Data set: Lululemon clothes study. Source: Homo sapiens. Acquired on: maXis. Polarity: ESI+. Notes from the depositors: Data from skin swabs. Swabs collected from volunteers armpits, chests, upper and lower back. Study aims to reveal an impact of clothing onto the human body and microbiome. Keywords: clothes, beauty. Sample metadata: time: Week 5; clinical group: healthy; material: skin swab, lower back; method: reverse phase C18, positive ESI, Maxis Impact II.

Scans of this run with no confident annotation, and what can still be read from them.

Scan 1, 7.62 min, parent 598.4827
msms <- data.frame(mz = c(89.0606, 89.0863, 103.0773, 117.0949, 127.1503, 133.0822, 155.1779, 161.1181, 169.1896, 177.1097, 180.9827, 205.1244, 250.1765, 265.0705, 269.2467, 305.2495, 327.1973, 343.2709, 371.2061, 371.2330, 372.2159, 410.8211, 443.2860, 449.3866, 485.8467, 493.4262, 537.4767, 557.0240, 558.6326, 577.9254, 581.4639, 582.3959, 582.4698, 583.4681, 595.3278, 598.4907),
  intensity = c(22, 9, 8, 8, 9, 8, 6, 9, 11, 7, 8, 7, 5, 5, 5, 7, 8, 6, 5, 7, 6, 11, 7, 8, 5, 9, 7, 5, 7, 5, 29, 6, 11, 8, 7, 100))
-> Best ion formula, uncertain: C31H68NO9+. A better scan would help confirm this.

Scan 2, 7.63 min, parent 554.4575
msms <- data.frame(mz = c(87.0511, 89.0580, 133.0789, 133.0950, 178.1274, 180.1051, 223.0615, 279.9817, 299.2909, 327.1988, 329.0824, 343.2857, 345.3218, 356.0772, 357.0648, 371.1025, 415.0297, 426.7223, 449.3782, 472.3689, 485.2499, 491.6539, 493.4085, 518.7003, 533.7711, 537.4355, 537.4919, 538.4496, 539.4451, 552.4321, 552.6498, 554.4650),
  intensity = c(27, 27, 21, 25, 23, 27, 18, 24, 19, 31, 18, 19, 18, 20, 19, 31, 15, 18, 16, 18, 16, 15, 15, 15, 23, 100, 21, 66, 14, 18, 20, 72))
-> Best ion formula, uncertain: C29H64NO8+. A better scan would help confirm this. Much of the strong signal is not assigned to this ion.

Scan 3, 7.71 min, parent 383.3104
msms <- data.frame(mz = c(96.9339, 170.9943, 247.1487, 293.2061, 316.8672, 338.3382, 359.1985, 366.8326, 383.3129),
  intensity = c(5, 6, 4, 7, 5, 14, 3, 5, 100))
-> Ion formula C21H44NaO4+; adduct and structure open. Another ion of the same compound would help confirm this.

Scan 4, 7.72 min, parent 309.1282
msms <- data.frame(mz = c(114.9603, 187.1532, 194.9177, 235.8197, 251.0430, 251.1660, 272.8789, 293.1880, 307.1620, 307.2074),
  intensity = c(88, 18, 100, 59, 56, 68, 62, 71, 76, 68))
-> Best ion formula, uncertain: C14H22NaO6+. Another ion of the same compound would help confirm this. Much of the strong signal is not assigned to this ion.

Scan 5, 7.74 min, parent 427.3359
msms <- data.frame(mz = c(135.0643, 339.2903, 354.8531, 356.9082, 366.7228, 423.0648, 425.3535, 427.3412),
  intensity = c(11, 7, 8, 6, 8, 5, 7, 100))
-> Best ion formula, uncertain: C23H48NaO5+. Another ion of the same compound would help confirm this.

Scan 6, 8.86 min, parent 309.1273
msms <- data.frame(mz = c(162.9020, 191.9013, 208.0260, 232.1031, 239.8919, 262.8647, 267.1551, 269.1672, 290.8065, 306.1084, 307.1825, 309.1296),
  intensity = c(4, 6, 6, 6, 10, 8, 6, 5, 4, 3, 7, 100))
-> Best ion formula, uncertain: C14H22NaO6+. Another ion of the same compound would help confirm this.

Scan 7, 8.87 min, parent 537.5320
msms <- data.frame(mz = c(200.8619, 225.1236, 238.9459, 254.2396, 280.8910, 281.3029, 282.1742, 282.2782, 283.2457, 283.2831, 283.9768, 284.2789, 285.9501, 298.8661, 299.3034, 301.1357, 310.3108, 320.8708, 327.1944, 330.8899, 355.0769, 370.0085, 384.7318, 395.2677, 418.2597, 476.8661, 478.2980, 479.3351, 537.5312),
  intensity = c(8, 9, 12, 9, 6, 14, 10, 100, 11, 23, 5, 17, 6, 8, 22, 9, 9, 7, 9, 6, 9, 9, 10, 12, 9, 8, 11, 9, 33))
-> Tentatively N-[2-(hexadecanoylamino)ethyl]hexadecanamide, CCCCCCCCCCCCCCCC(=O)NCCNC(=O)CCCCCCCCCCCCCCC or a related isomer (C34H68N2O2, [M+H]+). Likely class: Fatty Acyls. A better scan would help confirm this.
Candidates for C34H68N2O2 [M+H]+, with the chance of each: N-[2-(hexadecanoylamino)ethyl]hexadecanamide, CCCCCCCCCCCCCCCC(=O)NCCNC(=O)CCCCCCCCCCCCCCC, p=0.59; not listed, p=0.41
Assigned peaks: 282.2782 C18H36NO+; 299.3034 C18H39N2O+; 310.3108 C20H40NO+; 537.5312 C34H69N2O2+ precursor

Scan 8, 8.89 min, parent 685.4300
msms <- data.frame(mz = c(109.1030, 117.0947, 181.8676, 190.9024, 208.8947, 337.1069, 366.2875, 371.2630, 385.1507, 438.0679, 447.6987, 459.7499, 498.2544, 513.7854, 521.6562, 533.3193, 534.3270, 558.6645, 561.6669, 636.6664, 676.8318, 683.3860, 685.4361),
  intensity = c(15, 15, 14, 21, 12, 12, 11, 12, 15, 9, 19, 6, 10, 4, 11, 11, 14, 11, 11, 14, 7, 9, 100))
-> Best ion formula, uncertain: C42H63NaO4P+. Another ion of the same compound would help confirm this.

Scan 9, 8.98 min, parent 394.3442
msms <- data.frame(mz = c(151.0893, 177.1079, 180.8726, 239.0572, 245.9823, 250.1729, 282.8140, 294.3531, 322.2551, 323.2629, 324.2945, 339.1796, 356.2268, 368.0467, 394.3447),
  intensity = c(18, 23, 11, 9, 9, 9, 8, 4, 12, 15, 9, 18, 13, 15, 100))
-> Best ion formula, uncertain: C28H44N+. A better scan would help confirm this.

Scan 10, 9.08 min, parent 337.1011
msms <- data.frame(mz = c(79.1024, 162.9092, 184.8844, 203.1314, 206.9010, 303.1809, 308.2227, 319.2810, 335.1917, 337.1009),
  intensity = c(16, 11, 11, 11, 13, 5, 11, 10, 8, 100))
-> Best ion formula, uncertain: C18H18NaO5+. Another ion of the same compound would help confirm this.

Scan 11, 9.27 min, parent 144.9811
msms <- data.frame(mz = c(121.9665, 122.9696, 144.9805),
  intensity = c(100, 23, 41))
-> Ion formula C5H2N2NaS+; adduct and structure open. A better scan would help confirm this. Much of the strong signal is not assigned to this ion.

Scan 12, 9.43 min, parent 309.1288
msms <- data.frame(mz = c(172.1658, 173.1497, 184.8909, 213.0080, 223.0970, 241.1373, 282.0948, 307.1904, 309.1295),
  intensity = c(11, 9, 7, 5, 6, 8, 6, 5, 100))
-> Best ion formula, uncertain: C14H22NaO6+. Another ion of the same compound would help confirm this.

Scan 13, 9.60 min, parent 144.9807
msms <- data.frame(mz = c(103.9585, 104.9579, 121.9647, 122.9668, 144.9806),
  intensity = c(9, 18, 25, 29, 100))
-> Reads as inorganic or metal-containing ion. A better scan would help confirm this.

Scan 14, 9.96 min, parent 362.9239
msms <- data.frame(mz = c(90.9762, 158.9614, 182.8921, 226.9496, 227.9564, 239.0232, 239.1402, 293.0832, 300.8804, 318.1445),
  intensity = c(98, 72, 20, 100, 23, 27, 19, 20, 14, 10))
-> Reads as inorganic or metal-containing ion.

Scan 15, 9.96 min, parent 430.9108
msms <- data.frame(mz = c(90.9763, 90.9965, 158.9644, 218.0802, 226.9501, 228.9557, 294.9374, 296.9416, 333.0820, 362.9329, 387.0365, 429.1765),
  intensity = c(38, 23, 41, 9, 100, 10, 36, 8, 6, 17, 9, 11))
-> Reads as inorganic or metal-containing ion.

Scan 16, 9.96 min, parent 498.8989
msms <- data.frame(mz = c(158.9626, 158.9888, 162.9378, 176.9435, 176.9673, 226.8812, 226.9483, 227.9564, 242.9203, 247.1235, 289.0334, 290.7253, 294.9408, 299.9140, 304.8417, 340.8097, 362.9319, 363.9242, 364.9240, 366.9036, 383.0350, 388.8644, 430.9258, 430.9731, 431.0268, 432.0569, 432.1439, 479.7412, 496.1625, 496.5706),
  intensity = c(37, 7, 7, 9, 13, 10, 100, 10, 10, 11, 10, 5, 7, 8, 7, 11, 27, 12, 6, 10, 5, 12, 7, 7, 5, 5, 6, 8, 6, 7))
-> Reads as inorganic or metal-containing ion. A better scan would help confirm this.
